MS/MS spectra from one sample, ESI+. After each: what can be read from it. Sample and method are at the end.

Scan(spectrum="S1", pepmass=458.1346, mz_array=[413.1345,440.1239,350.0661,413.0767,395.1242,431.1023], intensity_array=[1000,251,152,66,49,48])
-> Tentative composition C25H20N3O6+. Another ion of the same compound would help confirm this. Estimated probability 0.87. It comes off at 63.4 min.
Assigned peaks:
- 350.0661: C19H12NO6+
- 413.0767: C23H13N2O6+
- 413.1345: C24H19N3O4+•
- 440.1239: C25H18N3O5+

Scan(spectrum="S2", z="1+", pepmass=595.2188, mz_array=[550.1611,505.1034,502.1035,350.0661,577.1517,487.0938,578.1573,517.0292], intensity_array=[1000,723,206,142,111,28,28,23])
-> Precursor loses C2H7N to 550.1611. Tentative formulas, best first: C33H31N4O7+, score 0.16. It comes off at 63.4 min.

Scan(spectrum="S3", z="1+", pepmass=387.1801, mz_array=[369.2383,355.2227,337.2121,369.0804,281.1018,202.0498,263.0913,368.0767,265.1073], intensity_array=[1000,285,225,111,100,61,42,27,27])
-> Tentative composition C22H27O6+. The call may need more than this one scan. Some main peaks are unassigned, so the spectrum may be mixed. It comes off at 63.6 min.

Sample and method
Source given for the study: environmental samples
Acquired on: LTQ Orbitrap Velos Pro
Setting: Laurel stream
Time: day 21
Treatment: DBNPA biocide
Health: hydraulic fracturing impacted
Material: stream water
Microcosm type: biotic
Project: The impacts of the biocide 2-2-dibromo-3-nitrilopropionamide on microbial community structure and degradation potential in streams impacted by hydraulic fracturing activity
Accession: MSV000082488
